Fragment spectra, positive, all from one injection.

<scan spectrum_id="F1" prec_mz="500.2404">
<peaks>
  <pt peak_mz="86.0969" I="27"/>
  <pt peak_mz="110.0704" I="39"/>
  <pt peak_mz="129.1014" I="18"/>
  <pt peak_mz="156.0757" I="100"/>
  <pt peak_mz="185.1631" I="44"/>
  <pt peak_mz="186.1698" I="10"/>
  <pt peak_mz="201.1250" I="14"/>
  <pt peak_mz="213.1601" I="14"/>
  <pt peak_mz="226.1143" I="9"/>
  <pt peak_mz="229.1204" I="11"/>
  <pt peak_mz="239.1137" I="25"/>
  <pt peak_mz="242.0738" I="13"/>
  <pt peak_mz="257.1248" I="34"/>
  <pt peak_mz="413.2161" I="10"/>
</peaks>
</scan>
By mass alone: 156.0757 C6H10N3O2+, 110.0704 C5H8N3+. Eluted at 144 s.

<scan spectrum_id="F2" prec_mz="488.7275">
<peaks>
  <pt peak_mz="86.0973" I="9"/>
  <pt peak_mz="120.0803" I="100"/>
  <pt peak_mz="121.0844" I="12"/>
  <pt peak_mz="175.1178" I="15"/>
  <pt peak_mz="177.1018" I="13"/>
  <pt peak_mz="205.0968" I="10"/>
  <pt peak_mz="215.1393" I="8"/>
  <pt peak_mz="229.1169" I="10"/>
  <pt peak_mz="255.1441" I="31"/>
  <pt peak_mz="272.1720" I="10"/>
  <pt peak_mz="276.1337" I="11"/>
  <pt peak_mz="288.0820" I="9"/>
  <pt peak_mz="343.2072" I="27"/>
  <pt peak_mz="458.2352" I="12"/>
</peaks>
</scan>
By mass alone: 120.0803 C8H10N+. Eluted at 152 s.

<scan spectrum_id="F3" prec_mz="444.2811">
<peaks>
  <pt peak_mz="86.0951" I="15" ion="C5H12N+"/>
  <pt peak_mz="110.0693" I="12"/>
  <pt peak_mz="118.0853" I="17" ion="C5H12NO2+"/>
  <pt peak_mz="129.0654" I="19" ion="C5H9N2O2+"/>
  <pt peak_mz="129.1024" I="47" ion="C6H13N2O+"/>
  <pt peak_mz="143.1170" I="17" ion="C7H15N2O+"/>
  <pt peak_mz="171.1137" I="15"/>
  <pt peak_mz="171.1480" I="100" ion="C9H19N2O+"/>
  <pt peak_mz="175.1064" I="60" ion="C7H15N2O3+"/>
  <pt peak_mz="183.1128" I="15" ion="C9H15N2O2+"/>
  <pt peak_mz="187.1068" I="16" ion="C8H15N2O3+"/>
  <pt peak_mz="199.1438" I="63" ion="C10H19N2O2+"/>
  <pt peak_mz="200.1392" I="14" ion="C9H18N3O2+"/>
  <pt peak_mz="228.1330" I="17" ion="C10H18N3O3+"/>
</peaks>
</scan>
C20H38N5O6+; most likely C20H37N5O6 as [M+H]+. No structure assigned. (p = 0.87). Eluted at 154 s.
Chance of each structure for C20H37N5O6 [M+H]+: CC(NC(=O)C(NC(=O)C(N)C(C)C)C(C)C)C(=O)NCC(=O)NC(C(=O)O)C(C)C (in silico) 19%; something else 81%

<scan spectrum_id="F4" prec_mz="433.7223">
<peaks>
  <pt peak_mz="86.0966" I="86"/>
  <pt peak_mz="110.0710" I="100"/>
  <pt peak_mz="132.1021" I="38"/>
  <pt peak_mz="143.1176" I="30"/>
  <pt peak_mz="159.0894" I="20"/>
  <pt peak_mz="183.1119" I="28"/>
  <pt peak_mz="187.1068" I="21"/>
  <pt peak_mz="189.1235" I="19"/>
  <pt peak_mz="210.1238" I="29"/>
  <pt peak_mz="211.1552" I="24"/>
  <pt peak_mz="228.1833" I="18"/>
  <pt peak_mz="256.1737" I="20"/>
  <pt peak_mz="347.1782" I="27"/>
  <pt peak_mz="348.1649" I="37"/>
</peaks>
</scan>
By mass alone: 143.1176 C7H15N2O+, 110.0710 C5H8N3+, 86.0966 C5H12N+. Eluted at 155 s.

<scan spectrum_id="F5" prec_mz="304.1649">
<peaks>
  <pt peak_mz="86.0978" I="5"/>
  <pt peak_mz="110.0700" I="7" ion="C5H8N3+"/>
  <pt peak_mz="116.0699" I="4" ion="C5H10NO2+"/>
  <pt peak_mz="129.1013" I="6" ion="C6H13N2O+"/>
  <pt peak_mz="130.0646" I="19" ion="C9H8N+"/>
  <pt peak_mz="132.0799" I="48" ion="C9H10N+"/>
  <pt peak_mz="133.0841" I="4"/>
  <pt peak_mz="142.0633" I="10"/>
  <pt peak_mz="144.0807" I="31" ion="C10H10N+"/>
  <pt peak_mz="146.0593" I="5" ion="C9H8NO+"/>
  <pt peak_mz="159.0909" I="100" ion="C10H11N2+"/>
  <pt peak_mz="160.0936" I="17"/>
  <pt peak_mz="170.0595" I="18" ion="C11H8NO+"/>
  <pt peak_mz="188.0695" I="17" ion="C11H10NO2+"/>
</peaks>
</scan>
[M+H]+ of C16H21N3O3; probably tryptophylvaline, CC(C)C(NC(=O)C(N)Cc1c[nH]c2ccccc12)C(=O)O or a near isomer. Class: Carboxylic acids and derivatives. (p = 0.71). Eluted at 159 s.
Chance of each structure for C16H21N3O3 [M+H]+: tryptophylvaline, CC(C)C(NC(=O)C(N)Cc1c[nH]c2ccccc12)C(=O)O 71%; something else 29%

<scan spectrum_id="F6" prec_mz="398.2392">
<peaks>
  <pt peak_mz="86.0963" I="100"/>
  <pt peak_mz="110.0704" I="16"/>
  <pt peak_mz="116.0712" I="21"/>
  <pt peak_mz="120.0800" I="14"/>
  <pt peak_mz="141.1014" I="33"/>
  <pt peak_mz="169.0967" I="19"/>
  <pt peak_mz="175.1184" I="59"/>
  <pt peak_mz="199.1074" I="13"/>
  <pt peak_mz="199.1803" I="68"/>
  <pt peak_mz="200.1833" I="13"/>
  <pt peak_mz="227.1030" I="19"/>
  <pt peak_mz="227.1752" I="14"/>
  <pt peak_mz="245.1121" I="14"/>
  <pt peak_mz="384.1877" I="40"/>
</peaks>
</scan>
By mass alone: 169.0967 C8H13N2O2+, 141.1014 C7H13N2O+, 120.0800 C8H10N+, 110.0704 C5H8N3+, 86.0963 C5H12N+. Tentative formulas, best first: C18H32N5O5+ (80% of fragment height). Eluted at 160 s.

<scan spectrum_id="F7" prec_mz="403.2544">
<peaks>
  <pt peak_mz="84.0807" I="12" ion="C5H10N+"/>
  <pt peak_mz="86.0966" I="25" ion="C5H12N+"/>
  <pt peak_mz="87.0540" I="10" ion="C3H7N2O+"/>
  <pt peak_mz="110.0718" I="10" ion="C5H8N3+"/>
  <pt peak_mz="120.0795" I="11" ion="C8H10N+"/>
  <pt peak_mz="129.1017" I="13" ion="C6H13N2O+"/>
  <pt peak_mz="143.1171" I="100" ion="C7H15N2O+"/>
  <pt peak_mz="152.0691" I="29"/>
  <pt peak_mz="159.0920" I="11" ion="C10H11N2+"/>
  <pt peak_mz="171.1133" I="23"/>
  <pt peak_mz="173.0928" I="25"/>
  <pt peak_mz="186.1219" I="14"/>
  <pt peak_mz="198.0749" I="30" ion="C9H12NO4+"/>
  <pt peak_mz="215.1054" I="20" ion="C14H15O2+"/>
</peaks>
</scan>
Tentative composition C18H35N4O6+. This scan alone may not settle the call. (p = 0.69). Eluted at 163 s.

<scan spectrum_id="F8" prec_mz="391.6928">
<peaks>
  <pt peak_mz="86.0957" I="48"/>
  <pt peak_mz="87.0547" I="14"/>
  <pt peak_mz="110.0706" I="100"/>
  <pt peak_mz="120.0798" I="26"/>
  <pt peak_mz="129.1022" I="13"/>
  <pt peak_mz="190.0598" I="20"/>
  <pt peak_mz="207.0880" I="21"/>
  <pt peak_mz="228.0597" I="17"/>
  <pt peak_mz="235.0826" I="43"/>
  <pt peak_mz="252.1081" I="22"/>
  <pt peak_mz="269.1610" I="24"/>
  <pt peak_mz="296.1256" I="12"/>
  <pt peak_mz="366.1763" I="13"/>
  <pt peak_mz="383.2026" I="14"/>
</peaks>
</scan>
By mass alone: 129.1022 C6H13N2O+, 120.0798 C8H10N+, 110.0706 C5H8N3+, 87.0547 C3H7N2O+, 86.0957 C5H12N+. Eluted at 164 s.

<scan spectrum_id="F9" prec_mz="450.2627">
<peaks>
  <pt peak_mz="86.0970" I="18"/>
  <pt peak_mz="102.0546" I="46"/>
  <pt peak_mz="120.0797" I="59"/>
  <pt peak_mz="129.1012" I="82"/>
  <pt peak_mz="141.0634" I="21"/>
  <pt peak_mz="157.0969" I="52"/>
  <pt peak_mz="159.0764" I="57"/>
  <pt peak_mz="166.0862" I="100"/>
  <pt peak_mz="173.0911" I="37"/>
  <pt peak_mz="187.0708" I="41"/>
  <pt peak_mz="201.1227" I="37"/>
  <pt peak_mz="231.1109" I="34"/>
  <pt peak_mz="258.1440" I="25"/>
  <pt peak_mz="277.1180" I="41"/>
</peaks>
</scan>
Tentative composition C28H36NO4+. This spectrum alone may not be enough to confirm it. Much of the strong signal is not assigned to this ion. Eluted at 165 s.

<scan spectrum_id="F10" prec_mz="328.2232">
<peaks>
  <pt peak_mz="86.0964" I="12" ion="C5H12N+"/>
  <pt peak_mz="98.0600" I="3"/>
  <pt peak_mz="110.0705" I="7" ion="C5H8N3+"/>
  <pt peak_mz="120.0794" I="4"/>
  <pt peak_mz="129.1014" I="6" ion="C6H13N2O+"/>
  <pt peak_mz="143.1172" I="5" ion="C7H15N2O+"/>
  <pt peak_mz="169.1333" I="16" ion="C9H17N2O+"/>
  <pt peak_mz="175.1176" I="3"/>
  <pt peak_mz="182.0485" I="5"/>
  <pt peak_mz="183.1458" I="4"/>
  <pt peak_mz="208.0280" I="5"/>
  <pt peak_mz="211.1434" I="5" ion="C11H19N2O2+"/>
  <pt peak_mz="215.1385" I="100" ion="C10H19N2O3+"/>
  <pt peak_mz="216.1407" I="9"/>
</peaks>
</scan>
[M+H]+ of C16H29N3O4; a weak lead is Ile-Pro-Val, CCC(C)C(N)C(=O)N1CCCC1C(=O)NC(C(=O)O)C(C)C or something close to it. (p = 0.52). Eluted at 167 s.
Chance of each structure for C16H29N3O4 [M+H]+: Leu-Pro-Val, CC(C)CC(N)C(=O)N1CCCC1C(=O)NC(C(=O)O)C(C)C 27%; Ile-Pro-Val, CCC(C)C(N)C(=O)N1CCCC1C(=O)NC(C(=O)O)C(C)C 23%; something else 50%

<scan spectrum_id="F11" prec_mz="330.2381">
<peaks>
  <pt peak_mz="84.0812" I="7" ion="C5H10N+"/>
  <pt peak_mz="86.0963" I="100" ion="C5H12N+"/>
  <pt peak_mz="87.0978" I="9"/>
  <pt peak_mz="110.0709" I="9" ion="C5H8N3+"/>
  <pt peak_mz="116.0701" I="7" ion="C5H10NO2+"/>
  <pt peak_mz="120.0796" I="9" ion="C8H10N+"/>
  <pt peak_mz="129.1038" I="8"/>
  <pt peak_mz="130.0864" I="8" ion="C6H12NO2+"/>
  <pt peak_mz="169.1328" I="5" ion="C9H17N2O+"/>
  <pt peak_mz="185.1642" I="53" ion="C10H21N2O+"/>
  <pt peak_mz="201.1224" I="6" ion="C9H17N2O3+"/>
  <pt peak_mz="213.1616" I="5"/>
  <pt peak_mz="215.1376" I="17" ion="C10H19N2O3+"/>
  <pt peak_mz="217.1534" I="19" ion="C10H21N2O3+"/>
</peaks>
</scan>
[M+H]+ of C16H31N3O4; a weak lead is Ile-Val-Val, CCC(C)C(N)C(=O)NC(C(=O)NC(C(=O)O)C(C)C)C(C)C or something close to it. Class: Polypeptides. (p = 0.52). Eluted at 169 s.
Chance of each structure for C16H31N3O4 [M+H]+: Ile-Val-Val, CCC(C)C(N)C(=O)NC(C(=O)NC(C(=O)O)C(C)C)C(C)C 20%; Leu-Val-Val, CC(C)CC(N)C(=O)NC(C(=O)NC(C(=O)O)C(C)C)C(C)C 19%; Val-Leu-Val, CC(C)CC(NC(=O)C(N)C(C)C)C(=O)NC(C(=O)O)C(C)C 3%; something else 58%

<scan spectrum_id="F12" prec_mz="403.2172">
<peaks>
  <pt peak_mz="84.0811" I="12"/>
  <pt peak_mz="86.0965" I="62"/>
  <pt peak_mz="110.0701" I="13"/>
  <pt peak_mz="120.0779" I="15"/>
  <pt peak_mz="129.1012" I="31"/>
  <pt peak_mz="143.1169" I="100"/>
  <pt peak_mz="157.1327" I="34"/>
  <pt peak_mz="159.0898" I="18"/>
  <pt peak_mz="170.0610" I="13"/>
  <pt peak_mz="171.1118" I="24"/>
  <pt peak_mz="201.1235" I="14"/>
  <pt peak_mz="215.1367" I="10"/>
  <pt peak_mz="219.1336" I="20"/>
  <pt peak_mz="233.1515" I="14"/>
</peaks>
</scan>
By mass alone: 157.1327 C8H17N2O+, 86.0965 C5H12N+, 84.0811 C5H10N+. Eluted at 169 s.

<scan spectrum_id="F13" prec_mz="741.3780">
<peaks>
  <pt peak_mz="183.1489" I="23" ion="C10H19N2O+"/>
  <pt peak_mz="211.1430" I="26" ion="C11H19N2O2+"/>
  <pt peak_mz="230.1128" I="30" ion="C9H16N3O4+"/>
  <pt peak_mz="231.0969" I="24" ion="C9H15N2O5+"/>
  <pt peak_mz="302.1338" I="27"/>
  <pt peak_mz="325.1864" I="100"/>
  <pt peak_mz="396.2251" I="17"/>
  <pt peak_mz="399.1881" I="18" ion="C18H23N8O3+"/>
  <pt peak_mz="440.2516" I="75" ion="C25H34N3O4+"/>
  <pt peak_mz="511.2859" I="18"/>
  <pt peak_mz="512.2732" I="19" ion="C28H38N3O6+"/>
  <pt peak_mz="609.2908" I="17"/>
  <pt peak_mz="626.3132" I="51"/>
  <pt peak_mz="741.3748" I="32" ion="C32H53N8O12+ precursor"/>
</peaks>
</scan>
C32H53N8O12+; most likely C32H52N8O12 as [M+H]+. No structure assigned. (p = 0.70). Eluted at 170 s.

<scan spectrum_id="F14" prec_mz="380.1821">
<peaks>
  <pt peak_mz="86.0969" I="17" ion="C5H12N+"/>
  <pt peak_mz="110.0706" I="45" ion="C5H8N3+"/>
  <pt peak_mz="120.0800" I="100" ion="C8H10N+"/>
  <pt peak_mz="129.1023" I="16" ion="C6H13N2O+"/>
  <pt peak_mz="130.0854" I="11" ion="C6H12NO2+"/>
  <pt peak_mz="141.1013" I="14" ion="C7H13N2O+"/>
  <pt peak_mz="159.0894" I="11"/>
  <pt peak_mz="166.0865" I="50" ion="C9H12NO2+"/>
  <pt peak_mz="169.0953" I="22"/>
  <pt peak_mz="187.1077" I="27" ion="C8H15N2O3+"/>
  <pt peak_mz="221.0896" I="20"/>
  <pt peak_mz="235.1054" I="17"/>
  <pt peak_mz="246.0739" I="14"/>
  <pt peak_mz="281.1137" I="14" ion="C16H15N3O2+•"/>
</peaks>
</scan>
[M+H]+ of C18H25N3O6; a weak lead is Asp-Val-Phe, CC(C)C(NC(=O)C(N)CC(=O)O)C(=O)NC(Cc1ccccc1)C(=O)O or something close to it. (p = 0.51). Eluted at 172 s.
Chance of each structure for C18H25N3O6 [M+H]+: Val-Asp-Phe, CC(C)C(N)C(=O)NC(CC(=O)O)C(=O)NC(Cc1ccccc1)C(=O)O 30%; Asp-Val-Phe, CC(C)C(NC(=O)C(N)CC(=O)O)C(=O)NC(Cc1ccccc1)C(=O)O 4%; something else 66%

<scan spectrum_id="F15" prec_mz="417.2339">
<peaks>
  <pt peak_mz="86.0971" I="100" ion="C5H12N+"/>
  <pt peak_mz="87.1001" I="13"/>
  <pt peak_mz="110.0696" I="23"/>
  <pt peak_mz="120.0800" I="34" ion="C8H10N+"/>
  <pt peak_mz="129.1006" I="42"/>
  <pt peak_mz="132.1000" I="21"/>
  <pt peak_mz="143.1163" I="80" ion="C7H15N2O+"/>
  <pt peak_mz="169.1330" I="17" ion="C9H17N2O+"/>
  <pt peak_mz="171.1108" I="30"/>
  <pt peak_mz="183.1138" I="21"/>
  <pt peak_mz="189.1228" I="17" ion="C8H17N2O3+"/>
  <pt peak_mz="197.1292" I="17"/>
  <pt peak_mz="229.1175" I="25" ion="C10H17N2O4+"/>
  <pt peak_mz="247.1225" I="18"/>
</peaks>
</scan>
Tentative composition C18H33N4O7+. (p = 0.54). Eluted at 172 s.

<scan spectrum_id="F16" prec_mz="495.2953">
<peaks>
  <pt peak_mz="86.0962" I="16" ion="C5H12N+"/>
  <pt peak_mz="120.0796" I="17" ion="C8H10N+"/>
  <pt peak_mz="129.1014" I="35" ion="C6H13N2O+"/>
  <pt peak_mz="136.0742" I="13"/>
  <pt peak_mz="143.1165" I="12" ion="C7H15N2O+"/>
  <pt peak_mz="155.1172" I="12" ion="C8H15N2O+"/>
  <pt peak_mz="173.0891" I="13"/>
  <pt peak_mz="221.1034" I="16"/>
  <pt peak_mz="269.1249" I="12"/>
  <pt peak_mz="421.2162" I="16"/>
  <pt peak_mz="452.2513" I="13" ion="C26H34N3O4+ (C2H5N lost)"/>
  <pt peak_mz="466.2689" I="38" ion="C27H36N3O4+ (CH3N lost)"/>
  <pt peak_mz="478.2690" I="12" ion="C28H36N3O4+ (NH3 lost)"/>
  <pt peak_mz="495.2959" I="100" ion="C28H39N4O4+ precursor"/>
</peaks>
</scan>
C28H39N4O4+; most likely C28H38N4O4 as [M+H]+. No structure assigned. This scan alone may not settle the call. (p = 0.85). Eluted at 173 s.
Chance of each structure for C28H38N4O4 [M+H]+: O=C1CC2NCCCNCCCCN(CCCN1)C(=O)CCc1ccc(O)c(c1)Oc1ccc2cc1 (in silico) 11%; O=C1CC2NCCCNCCCCN(CCCN1)C(=O)C(Cc1ccc(O)cc1)c1cc2ccc1O (in silico) 3%; something else 86%

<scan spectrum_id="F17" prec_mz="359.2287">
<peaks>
  <pt peak_mz="84.0802" I="11" ion="C5H10N+"/>
  <pt peak_mz="86.0965" I="100" ion="C5H12N+"/>
  <pt peak_mz="110.0699" I="8" ion="C5H8N3+"/>
  <pt peak_mz="116.0704" I="21" ion="C5H10NO2+"/>
  <pt peak_mz="120.0800" I="58" ion="C8H10N+"/>
  <pt peak_mz="129.1015" I="20" ion="C6H13N2O+"/>
  <pt peak_mz="141.1004" I="26"/>
  <pt peak_mz="143.1172" I="83" ion="C7H15N2O+"/>
  <pt peak_mz="155.1178" I="28" ion="C8H15N2O+"/>
  <pt peak_mz="171.1110" I="10"/>
  <pt peak_mz="183.1113" I="15" ion="C9H15N2O2+"/>
  <pt peak_mz="189.1240" I="16"/>
  <pt peak_mz="200.1383" I="35" ion="C9H18N3O2+"/>
  <pt peak_mz="217.1333" I="12" ion="C13H17N2O+"/>
</peaks>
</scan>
Tentative composition C16H31N4O5+. (p = 0.52). Eluted at 173 s.

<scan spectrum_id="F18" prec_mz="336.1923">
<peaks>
  <pt peak_mz="84.0800" I="10" ion="C5H10N+"/>
  <pt peak_mz="86.0953" I="8" ion="C5H12N+"/>
  <pt peak_mz="110.0711" I="18" ion="C5H8N3+"/>
  <pt peak_mz="120.0812" I="30" ion="C8H10N+"/>
  <pt peak_mz="130.0650" I="21" ion="C9H8N+"/>
  <pt peak_mz="132.0793" I="28" ion="C9H10N+"/>
  <pt peak_mz="136.0744" I="10" ion="C8H10NO+"/>
  <pt peak_mz="142.0641" I="7" ion="C10H8N+"/>
  <pt peak_mz="143.1166" I="16" ion="C7H15N2O+"/>
  <pt peak_mz="144.0811" I="11" ion="C10H10N+"/>
  <pt peak_mz="159.0902" I="100" ion="C10H11N2+"/>
  <pt peak_mz="160.0937" I="15"/>
  <pt peak_mz="170.0595" I="55" ion="C11H8NO+"/>
  <pt peak_mz="256.1784" I="7"/>
</peaks>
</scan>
Tentative composition C17H26N3O4+. This spectrum alone may not be enough to confirm it. (p = 0.58). Eluted at 174 s.

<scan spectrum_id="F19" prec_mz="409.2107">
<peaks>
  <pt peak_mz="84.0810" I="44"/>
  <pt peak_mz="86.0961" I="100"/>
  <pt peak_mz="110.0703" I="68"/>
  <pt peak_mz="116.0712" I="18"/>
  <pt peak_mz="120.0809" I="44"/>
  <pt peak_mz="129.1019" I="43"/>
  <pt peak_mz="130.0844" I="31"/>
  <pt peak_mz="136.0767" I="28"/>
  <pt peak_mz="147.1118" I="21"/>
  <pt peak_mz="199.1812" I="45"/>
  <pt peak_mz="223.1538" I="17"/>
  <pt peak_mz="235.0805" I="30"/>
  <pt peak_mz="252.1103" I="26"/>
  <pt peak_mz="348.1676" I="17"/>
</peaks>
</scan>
By mass alone: 147.1118 C6H15N2O2+, 129.1019 C6H13N2O+, 120.0809 C8H10N+, 110.0703 C5H8N3+, 86.0961 C5H12N+, 84.0810 C5H10N+. Eluted at 177 s.

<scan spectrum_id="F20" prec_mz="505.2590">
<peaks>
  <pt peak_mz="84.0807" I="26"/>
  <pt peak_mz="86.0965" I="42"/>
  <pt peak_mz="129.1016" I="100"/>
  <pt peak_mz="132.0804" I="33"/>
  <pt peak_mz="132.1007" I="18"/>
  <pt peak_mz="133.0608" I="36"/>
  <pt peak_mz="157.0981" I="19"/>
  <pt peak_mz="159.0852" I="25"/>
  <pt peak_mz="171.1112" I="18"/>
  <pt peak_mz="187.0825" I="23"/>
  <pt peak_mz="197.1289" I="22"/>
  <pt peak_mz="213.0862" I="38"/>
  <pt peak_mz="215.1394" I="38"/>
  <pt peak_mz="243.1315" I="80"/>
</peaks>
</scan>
By mass alone: 132.0804 C9H10N+, 129.1016 C6H13N2O+, 86.0965 C5H12N+, 84.0807 C5H10N+. Eluted at 179 s.

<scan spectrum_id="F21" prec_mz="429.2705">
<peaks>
  <pt peak_mz="86.0960" I="38" ion="C5H12N+"/>
  <pt peak_mz="110.0698" I="8"/>
  <pt peak_mz="116.0709" I="13" ion="C5H10NO2+"/>
  <pt peak_mz="120.0787" I="10"/>
  <pt peak_mz="128.1069" I="9" ion="C7H14NO+"/>
  <pt peak_mz="129.1012" I="15" ion="C6H13N2O+"/>
  <pt peak_mz="143.1175" I="10" ion="C7H15N2O+"/>
  <pt peak_mz="173.1278" I="100" ion="C8H17N2O2+"/>
  <pt peak_mz="174.1319" I="7"/>
  <pt peak_mz="197.1292" I="7"/>
  <pt peak_mz="201.1216" I="52"/>
  <pt peak_mz="202.1253" I="10"/>
  <pt peak_mz="229.1173" I="12" ion="C10H17N2O4+"/>
  <pt peak_mz="229.1544" I="23" ion="C11H21N2O3+"/>
</peaks>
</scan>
Tentative composition C20H37N4O6+. (p = 0.90). Eluted at 179 s.

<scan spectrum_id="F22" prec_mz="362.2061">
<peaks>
  <pt peak_mz="86.0958" I="16" ion="C5H12N+"/>
  <pt peak_mz="100.0750" I="9" ion="C5H10NO+"/>
  <pt peak_mz="110.0714" I="9" ion="C5H8N3+"/>
  <pt peak_mz="116.0700" I="17" ion="C5H10NO2+"/>
  <pt peak_mz="120.0800" I="100" ion="C8H10N+"/>
  <pt peak_mz="132.0811" I="8" ion="C9H10N+"/>
  <pt peak_mz="159.0914" I="11" ion="C10H11N2+"/>
  <pt peak_mz="187.0863" I="8" ion="C11H11N2O+"/>
  <pt peak_mz="188.0701" I="11" ion="C11H10NO2+"/>
  <pt peak_mz="201.1337" I="11"/>
  <pt peak_mz="202.1237" I="10"/>
  <pt peak_mz="219.1472" I="8"/>
  <pt peak_mz="247.1421" I="39"/>
  <pt peak_mz="248.1463" I="8"/>
</peaks>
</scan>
[M+H]+ of C19H27N3O4; a weak lead is Val-Phe-Pro, CC(C)C(N)C(=O)NC(Cc1ccccc1)C(=O)N1CCCC1C(=O)O or something close to it. Class: Carboxylic acids and derivatives. (p = 0.52). Eluted at 181 s.
Chance of each structure for C19H27N3O4 [M+H]+: Val-Phe-Pro, CC(C)C(N)C(=O)NC(Cc1ccccc1)C(=O)N1CCCC1C(=O)O 7%; Phe-Val-Pro, CC(C)C(NC(=O)C(N)Cc1ccccc1)C(=O)N1CCCC1C(=O)O 5%; something else 88%

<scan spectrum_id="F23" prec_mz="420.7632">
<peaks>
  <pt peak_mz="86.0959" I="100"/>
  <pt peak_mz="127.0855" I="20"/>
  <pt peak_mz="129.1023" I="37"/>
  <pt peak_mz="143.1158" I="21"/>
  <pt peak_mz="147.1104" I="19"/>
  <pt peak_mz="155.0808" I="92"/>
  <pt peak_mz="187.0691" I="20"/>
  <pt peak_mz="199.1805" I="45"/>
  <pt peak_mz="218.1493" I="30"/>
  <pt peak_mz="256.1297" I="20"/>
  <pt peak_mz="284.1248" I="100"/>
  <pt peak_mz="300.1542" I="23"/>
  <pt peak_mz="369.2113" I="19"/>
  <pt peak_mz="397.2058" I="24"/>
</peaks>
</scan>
By mass alone: 155.0808 C7H11N2O2+, 129.1023 C6H13N2O+, 86.0959 C5H12N+. Eluted at 185 s.

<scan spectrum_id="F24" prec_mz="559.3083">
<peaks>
  <pt peak_mz="86.0966" I="25" ion="C5H12N+"/>
  <pt peak_mz="143.1171" I="14" ion="C7H15N2O+"/>
  <pt peak_mz="155.1171" I="14" ion="C8H15N2O+"/>
  <pt peak_mz="157.1326" I="14" ion="C8H17N2O+"/>
  <pt peak_mz="173.1275" I="15" ion="C8H17N2O2+"/>
  <pt peak_mz="183.1123" I="15" ion="C9H15N2O2+"/>
  <pt peak_mz="187.1071" I="44" ion="C8H15N2O3+"/>
  <pt peak_mz="200.1392" I="100" ion="C9H18N3O2+"/>
  <pt peak_mz="201.1227" I="15" ion="C9H17N2O3+"/>
  <pt peak_mz="211.1065" I="17" ion="C10H15N2O3+"/>
  <pt peak_mz="215.1010" I="13" ion="C9H15N2O4+"/>
  <pt peak_mz="228.1347" I="54"/>
  <pt peak_mz="229.1200" I="12" ion="C13H15N3O+•"/>
  <pt peak_mz="343.1611" I="54"/>
</peaks>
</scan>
C24H43N6O9+; most likely C24H42N6O9 as [M+H]+. No structure assigned. (p = 0.89). Eluted at 188 s.
Chance of each structure for C24H42N6O9 [M+H]+: CC(C)CC(NC(=O)C(N)CC(N)=O)C(=O)NC(CC(=O)O)C(=O)NC(C(=O)NC(C(=O)O)C(C)C)C(C)C (in silico) 15%; something else 85%

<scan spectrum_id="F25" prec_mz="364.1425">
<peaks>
  <pt peak_mz="109.0280" I="18" ion="C6H5O2+"/>
  <pt peak_mz="120.0801" I="13" ion="C8H10N+"/>
  <pt peak_mz="122.0264" I="21" ion="C3H8NO2S+"/>
  <pt peak_mz="125.0953" I="13" ion="C8H13O+"/>
  <pt peak_mz="133.1003" I="20" ion="C10H13+"/>
  <pt peak_mz="161.0955" I="20" ion="C11H13O+"/>
  <pt peak_mz="171.1490" I="13"/>
  <pt peak_mz="189.0906" I="22" ion="C12H13O2+"/>
  <pt peak_mz="202.0160" I="26" ion="C7H8NO4S+"/>
  <pt peak_mz="207.1011" I="27" ion="C12H15O3+"/>
  <pt peak_mz="225.1107" I="20" ion="C12H17O4+"/>
  <pt peak_mz="229.0892" I="100" ion="C11H17O3S+"/>
  <pt peak_mz="230.0914" I="13"/>
  <pt peak_mz="282.1155" I="21" ion="C14H20NO3S+ (CH6O4 lost)"/>
</peaks>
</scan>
C15H26NO7S+; most likely C15H25NO7S as [M+H]+. No structure assigned. (p = 0.90). Eluted at 188 s.
Chance of each structure for C15H25NO7S [M+H]+: NC(CSC(CC(=O)CCCCCCCC(=O)O)C(=O)O)C(=O)O (in silico) 12%; NC(CSC(CC(=O)O)C(=O)CCCCCCCC(=O)O)C(=O)O (in silico) 3%; something else 85%

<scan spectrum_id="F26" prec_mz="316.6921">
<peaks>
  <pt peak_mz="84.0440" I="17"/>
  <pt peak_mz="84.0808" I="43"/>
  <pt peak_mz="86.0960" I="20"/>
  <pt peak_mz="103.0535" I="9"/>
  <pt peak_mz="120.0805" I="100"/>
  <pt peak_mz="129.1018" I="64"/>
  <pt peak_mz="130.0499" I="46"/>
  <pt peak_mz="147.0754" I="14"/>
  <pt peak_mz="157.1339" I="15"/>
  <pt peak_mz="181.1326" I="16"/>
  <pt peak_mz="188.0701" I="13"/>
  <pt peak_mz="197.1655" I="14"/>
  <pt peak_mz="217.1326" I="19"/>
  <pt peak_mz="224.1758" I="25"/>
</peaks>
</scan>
By mass alone: 103.0535 C8H7+, 86.0960 C5H12N+, 84.0808 C5H10N+, 84.0440 C4H6NO+. Eluted at 188 s.

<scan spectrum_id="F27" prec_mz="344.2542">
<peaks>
  <pt peak_mz="86.0958" I="100" ion="C5H12N+"/>
  <pt peak_mz="109.0980" I="6"/>
  <pt peak_mz="110.0678" I="6"/>
  <pt peak_mz="120.0788" I="9"/>
  <pt peak_mz="132.1017" I="10" ion="C6H14NO2+"/>
  <pt peak_mz="183.1474" I="17"/>
  <pt peak_mz="185.1638" I="58" ion="C10H21N2O+"/>
  <pt peak_mz="186.1657" I="10"/>
  <pt peak_mz="199.1801" I="8" ion="C11H23N2O+"/>
  <pt peak_mz="213.1594" I="8" ion="C11H21N2O2+"/>
  <pt peak_mz="227.0352" I="7"/>
  <pt peak_mz="229.1550" I="41"/>
  <pt peak_mz="245.0452" I="8"/>
  <pt peak_mz="245.1839" I="17"/>
</peaks>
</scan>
C17H34N3O4+; most likely C17H33N3O4 as [M+H]+. No structure assigned. Class: Polypeptides. This scan alone may not settle the call. (p = 0.90). Eluted at 189 s.

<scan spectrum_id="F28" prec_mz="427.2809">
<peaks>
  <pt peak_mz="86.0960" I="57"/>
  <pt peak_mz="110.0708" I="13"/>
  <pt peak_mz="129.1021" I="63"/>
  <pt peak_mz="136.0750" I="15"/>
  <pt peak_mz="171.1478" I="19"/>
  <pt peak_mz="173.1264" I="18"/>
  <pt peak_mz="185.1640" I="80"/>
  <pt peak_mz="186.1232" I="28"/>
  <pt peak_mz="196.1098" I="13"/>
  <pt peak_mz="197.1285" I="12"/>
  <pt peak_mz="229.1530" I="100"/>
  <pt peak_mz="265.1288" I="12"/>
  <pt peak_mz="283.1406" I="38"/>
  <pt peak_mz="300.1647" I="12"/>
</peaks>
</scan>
By mass alone: 136.0750 C8H10NO+, 129.1021 C6H13N2O+, 110.0708 C5H8N3+, 86.0960 C5H12N+. Eluted at 194 s.

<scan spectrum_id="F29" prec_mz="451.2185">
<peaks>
  <pt peak_mz="86.0963" I="45" ion="C5H12N+"/>
  <pt peak_mz="110.0713" I="17" ion="C5H8N3+"/>
  <pt peak_mz="120.0802" I="88" ion="C8H10N+"/>
  <pt peak_mz="121.0826" I="15"/>
  <pt peak_mz="129.1013" I="13" ion="C6H13N2O+"/>
  <pt peak_mz="136.0755" I="15" ion="C8H10NO+"/>
  <pt peak_mz="143.1165" I="100" ion="C7H15N2O+"/>
  <pt peak_mz="166.0858" I="51" ion="C9H12NO2+"/>
  <pt peak_mz="171.1104" I="20"/>
  <pt peak_mz="173.1272" I="13" ion="C8H17N2O2+"/>
  <pt peak_mz="175.0848" I="12"/>
  <pt peak_mz="199.0864" I="12" ion="C12H11N2O+"/>
  <pt peak_mz="235.1126" I="17"/>
  <pt peak_mz="281.1126" I="13" ion="C13H17N2O5+"/>
</peaks>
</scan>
C21H31N4O7+; most likely C21H30N4O7 as [M+H]+. No structure assigned. (p = 0.79). Eluted at 197 s.

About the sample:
Source: Mus musculus
Instrument: maXis
Preparation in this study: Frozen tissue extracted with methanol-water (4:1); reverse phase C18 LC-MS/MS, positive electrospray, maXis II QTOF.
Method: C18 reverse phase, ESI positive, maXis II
Treatment: gavage of labeled Tyr-CA
Latitude and longitude as deposited: 32.88 N, 117.23 W
Material: small intestine
Extract: methanol-water (4:1)
Sex: female
Medium: protein restricted
Dataset: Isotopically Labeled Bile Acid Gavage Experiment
Tags: bile acids, stable isotope labeling
